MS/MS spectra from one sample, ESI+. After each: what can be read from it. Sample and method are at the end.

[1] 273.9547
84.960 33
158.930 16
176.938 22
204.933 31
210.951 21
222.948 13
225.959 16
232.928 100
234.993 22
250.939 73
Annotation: Reads as inorganic or metal-containing ion. Confidence 0.80. It comes off at 1.5 min.

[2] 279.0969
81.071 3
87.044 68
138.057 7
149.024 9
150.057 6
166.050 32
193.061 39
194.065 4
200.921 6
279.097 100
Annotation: Low-mass fragments fit 87.044 C4H7O2+. Formula candidates: C13H15N2O5+ (58% of fragment height). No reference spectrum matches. It comes off at 1.5 min.

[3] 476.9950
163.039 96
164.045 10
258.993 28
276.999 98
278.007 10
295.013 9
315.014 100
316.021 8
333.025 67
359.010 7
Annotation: Tentatively Sitaxsentan, Cc1cc2c(cc1CC(=O)c1sccc1S(=O)(=O)Nc1onc(C)c1Cl)OCO2 (C18H15ClN2O6S2, [M+Na]+). Confidence 0.55. It comes off at 1.6 min.
Structure candidates for C18H15ClN2O6S2 [M+Na]+, most likely first: Sitaxsentan, Cc1cc2c(cc1CC(=O)c1sccc1S(=O)(=O)Nc1onc(C)c1Cl)OCO2: 55%; none of these: 45%

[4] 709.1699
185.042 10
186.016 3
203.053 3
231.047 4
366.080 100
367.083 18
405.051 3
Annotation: Ion formula probably C28H34N2NaO18+. Confidence 0.80. It comes off at 1.7 min.

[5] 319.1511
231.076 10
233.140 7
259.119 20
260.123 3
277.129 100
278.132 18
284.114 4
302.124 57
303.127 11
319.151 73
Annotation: Precursor loses NH3 to 302.124. Peaks explained: 302.124 C14H16N5O3+, 277.129 C13H17N4O3+, 259.119 C13H15N4O2+. Ion formula probably C14H19N6O3+. Confidence 0.77. It comes off at 1.7 min.

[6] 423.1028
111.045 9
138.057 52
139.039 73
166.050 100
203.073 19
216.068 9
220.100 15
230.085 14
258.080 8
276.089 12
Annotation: Tentatively DIMBOA, COc1ccc2c(c1)OC(O)C(=O)N2O (C9H9NO5, [2M+H]+). This ion alone may not settle the call. Confidence 0.53. It comes off at 1.4 min.

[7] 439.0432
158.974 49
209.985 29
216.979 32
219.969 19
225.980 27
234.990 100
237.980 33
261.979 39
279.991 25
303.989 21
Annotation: Reads as inorganic or metal-containing ion. Confidence 0.80. It comes off at 1.7 min.

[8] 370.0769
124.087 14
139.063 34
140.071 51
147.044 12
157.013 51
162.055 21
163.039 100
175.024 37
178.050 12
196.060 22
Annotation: Peaks explained: 196.060 C9H10NO4+, 175.024 C6H7O6+, 163.039 C9H7O3+, 162.055 C9H8NO2+, 157.013 C6H5O5+, 140.071 C7H10NO2+. Ion C15H16NO10+, likely [M+H]+ of C15H15NO10; structure open. Confidence 0.76. It comes off at 1.5 min.

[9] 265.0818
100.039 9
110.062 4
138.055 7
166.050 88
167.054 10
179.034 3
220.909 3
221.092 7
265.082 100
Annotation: Fragment formulas: 166.050 C8H8NO3+, 100.039 C4H6NO2+. Ion formula probably C12H13N2O5+. Confidence 0.51. It comes off at 1.4 min.

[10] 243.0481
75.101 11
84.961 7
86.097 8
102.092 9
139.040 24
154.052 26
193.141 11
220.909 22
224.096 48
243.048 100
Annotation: No confident formula. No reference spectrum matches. It comes off at 1.4 min.

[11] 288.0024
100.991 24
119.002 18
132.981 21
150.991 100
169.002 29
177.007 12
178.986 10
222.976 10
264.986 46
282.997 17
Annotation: Reads as calcium adduct ion (CaC9H9N2O5Na+). Confidence 0.73. It comes off at 1.6 min.

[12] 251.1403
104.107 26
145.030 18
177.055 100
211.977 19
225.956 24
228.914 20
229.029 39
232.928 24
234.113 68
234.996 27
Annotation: Precursor loses NH3 to 234.113. Fragments: 234.113 C13H16NO3+, 177.055 C10H9O3+, 104.107 C5H14NO+. Ion C13H19N2O3+, likely [M+H]+ of C13H18N2O3; structure open. Some main peaks are unassigned, so the spectrum may be mixed. It comes off at 1.4 min.

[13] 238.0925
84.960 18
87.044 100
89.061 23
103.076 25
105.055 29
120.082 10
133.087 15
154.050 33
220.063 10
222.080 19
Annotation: Composition C8H16NO7+; not identified further. A better scan would help confirm this. Confidence 0.98. It comes off at 1.4 min.

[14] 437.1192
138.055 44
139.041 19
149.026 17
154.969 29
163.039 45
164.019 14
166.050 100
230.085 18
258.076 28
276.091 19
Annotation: Formula candidates: C19H21N2O10+ (94% of fragment height). Top candidate: [M+H]+ of C19H20N2O10. If C19H21N2O10+: fragments: 258.076 C14H12NO4+, 166.050 C8H8NO3+, 164.019 C4H6NO6+, 163.039 C9H7O3+, 138.055 C7H8NO2+. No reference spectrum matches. It comes off at 1.6 min.

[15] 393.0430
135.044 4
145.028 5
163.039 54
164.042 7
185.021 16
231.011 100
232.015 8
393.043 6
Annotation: Main product ions: 231.011 C6H8NaO8+, 163.039 C9H7O3+. Tentatively 2-O-Caffeoylhydroxycitric acid, O=C(O)CC(O)(C(=O)O)C(OC(=O)C=Cc1ccc(O)c(O)c1)C(=O)O (C15H14O11, [M+Na]+). Confidence 0.59. It comes off at 1.6 min.
Structure candidates for C15H14O11 [M+Na]+, most likely first: 2-O-Caffeoylhydroxycitric acid, O=C(O)CC(O)(C(=O)O)C(OC(=O)C=Cc1ccc(O)c(O)c1)C(=O)O: 59%; none of these: 41%

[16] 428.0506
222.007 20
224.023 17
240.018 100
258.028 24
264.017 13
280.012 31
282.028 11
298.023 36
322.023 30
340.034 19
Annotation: Formula candidates: C13H20NO11P2+ (96% of fragment height). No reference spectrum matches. It comes off at 1.7 min.

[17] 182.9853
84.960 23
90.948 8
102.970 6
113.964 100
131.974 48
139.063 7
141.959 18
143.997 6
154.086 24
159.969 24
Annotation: Reads as inorganic or metal-containing ion. Confidence 0.80. It comes off at 1.4 min.

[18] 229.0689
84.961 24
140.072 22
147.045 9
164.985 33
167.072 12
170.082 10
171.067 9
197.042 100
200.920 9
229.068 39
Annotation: Precursor loses CH4O to 197.042. No confident formula. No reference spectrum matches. It comes off at 1.5 min.

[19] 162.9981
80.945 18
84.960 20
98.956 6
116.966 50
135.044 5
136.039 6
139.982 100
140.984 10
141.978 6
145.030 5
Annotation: Reads as inorganic or metal-containing ion. Confidence 0.80. It comes off at 1.4 min.

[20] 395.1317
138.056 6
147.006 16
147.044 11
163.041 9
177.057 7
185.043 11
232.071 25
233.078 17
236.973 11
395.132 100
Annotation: Precursor loses C6H10O5 to 233.078. Fragment formulas: 233.078 C11H14NaO4+, 185.043 C6H10NaO5+, 147.044 C9H7O2+, 147.006 C6H4NaO3+. Tentatively Syringin, COc1cc(C=CCO)cc(OC)c1OC1OC(CO)C(O)C(O)C1O or a related isomer (C17H24O9, [M+Na]+). Confidence 0.60. It comes off at 1.7 min.
Structure candidates for C17H24O9 [M+Na]+, most likely first: Syringin, COc1cc(C=CCO)cc(OC)c1OC1OC(CO)C(O)C(O)C1O: 32%; COc1cc(C=CCO)cc(CO)c1OC1OC(CO)C(O)C(O)C1O: 7%; COc1ccc(C=CCO)c(OC)c1OC1OC(CO)C(O)C(O)C1O: 3%; none of these: 58%

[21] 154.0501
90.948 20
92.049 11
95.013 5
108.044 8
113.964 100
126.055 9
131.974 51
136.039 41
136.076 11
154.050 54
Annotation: Precursor loses H2O to 136.039. Peaks explained: 136.039 C7H6NO2+, 126.055 C6H8NO2+, 108.044 C6H6NO+, 92.049 C6H6N+. Ion C7H8NO3+, likely [M+H]+ of C7H7NO3; structure open. Some main peaks are unassigned, so the spectrum may be mixed. It comes off at 1.7 min.

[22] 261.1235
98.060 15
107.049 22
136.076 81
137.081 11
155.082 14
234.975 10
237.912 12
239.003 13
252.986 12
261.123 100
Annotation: [M+H]+ of C14H16N2O3; probably cyclo(tyrosyl-prolyl), O=C1NC(Cc2ccc(O)cc2)C(=O)N2CCCC12 or a near isomer. Class: Carboxylic acids and derivatives. A better scan would help confirm this. Confidence 0.75. It comes off at 1.5 min.
Structure candidates for C14H16N2O3 [M+H]+, most likely first: cyclo(tyrosyl-prolyl), O=C1NC(Cc2ccc(O)cc2)C(=O)N2CCCC12: 75%; O=C1NC2CCCN(C2=O)C1Cc1ccc(O)cc1: 4%; none of these: 21%

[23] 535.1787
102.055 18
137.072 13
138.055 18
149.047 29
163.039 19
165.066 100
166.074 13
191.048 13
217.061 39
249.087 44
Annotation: Low-mass fragments fit 102.055 C4H8NO2+. No confident formula. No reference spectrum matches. It comes off at 1.6 min.

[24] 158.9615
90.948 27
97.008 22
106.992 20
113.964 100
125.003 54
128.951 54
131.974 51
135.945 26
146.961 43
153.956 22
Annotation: Reads as inorganic or metal-containing ion. Confidence 0.80. It comes off at 1.4 min.

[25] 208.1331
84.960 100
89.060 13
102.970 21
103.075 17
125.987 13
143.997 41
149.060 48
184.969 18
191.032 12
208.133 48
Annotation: Precursor loses C3H9N to 149.060. Assigned ions: 149.060 C9H9O2+, 103.075 C5H11O2+. Ion formula probably C12H18NO2+. Some main peaks are unassigned, so the spectrum may be mixed. It comes off at 1.4 min.

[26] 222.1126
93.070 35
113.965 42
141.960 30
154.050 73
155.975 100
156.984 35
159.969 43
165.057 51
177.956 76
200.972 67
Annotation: Precursor loses C5H8 to 154.050, C5H7NO3 to 93.070. Fragments: 154.050 C7H8NO3+, 93.070 C7H9+. Ion C12H16NO3+, likely [M+H]+ of C12H15NO3; structure open. Some main peaks are unassigned, so the spectrum may be mixed. It comes off at 1.4 min.

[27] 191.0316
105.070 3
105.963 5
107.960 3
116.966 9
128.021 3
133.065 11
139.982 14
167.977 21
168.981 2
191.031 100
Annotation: Composition C8H8NaO4+; not identified further. This ion alone may not settle the call. It comes off at 1.4 min.

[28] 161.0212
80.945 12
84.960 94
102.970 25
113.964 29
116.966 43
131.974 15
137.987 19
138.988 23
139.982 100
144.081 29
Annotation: Reads as inorganic or metal-containing ion. Confidence 0.80. It comes off at 1.5 min.

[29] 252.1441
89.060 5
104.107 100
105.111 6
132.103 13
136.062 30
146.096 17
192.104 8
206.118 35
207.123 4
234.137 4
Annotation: Low-mass fragments fit 104.107 C5H14NO+. Commonly read as 104.107 (choline), though other structures fit. No confident formula. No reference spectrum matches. It comes off at 1.6 min.

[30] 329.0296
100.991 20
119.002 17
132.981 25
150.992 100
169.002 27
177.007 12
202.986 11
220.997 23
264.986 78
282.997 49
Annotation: Reads as calcium adduct ion (CaC10H13N2O8+). Confidence 0.66. It comes off at 1.6 min.

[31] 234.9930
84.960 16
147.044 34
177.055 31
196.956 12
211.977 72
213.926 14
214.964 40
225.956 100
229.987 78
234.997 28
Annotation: Reads as inorganic or metal-containing ion. Confidence 0.80. It comes off at 1.5 min.

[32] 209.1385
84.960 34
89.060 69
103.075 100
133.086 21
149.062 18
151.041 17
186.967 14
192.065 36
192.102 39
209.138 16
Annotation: Assigned ions: 133.086 C6H13O3+, 103.075 C5H11O2+, 89.060 C4H9O2+. Tentatively COCCOCCOCCOCCO (C9H20O5, [M+H]+). Confidence 0.68. It comes off at 1.4 min.
Structure candidates for C9H20O5 [M+H]+, most likely first: COCCOCCOCCOCCO: 68%; none of these: 32%

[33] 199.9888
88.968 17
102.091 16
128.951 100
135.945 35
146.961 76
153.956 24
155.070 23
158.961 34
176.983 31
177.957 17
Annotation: Reads as inorganic or metal-containing ion. Confidence 0.80. It comes off at 1.4 min.

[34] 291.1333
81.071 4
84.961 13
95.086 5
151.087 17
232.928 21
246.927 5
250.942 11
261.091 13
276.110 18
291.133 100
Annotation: Ion formula probably C13H20N2NaO4+. The call may need more than this one scan. It comes off at 1.4 min.

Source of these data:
Source: Zea mays with Bacillus subtilis
Mass spectrometer: Q-Exactive
Preparation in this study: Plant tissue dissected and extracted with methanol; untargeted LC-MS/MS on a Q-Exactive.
Material: corn plant tissue
Extract: methanol
Treatment: Bacillus subtilis inoculation
Title: Corn-Bacillus Interaction V
Accession: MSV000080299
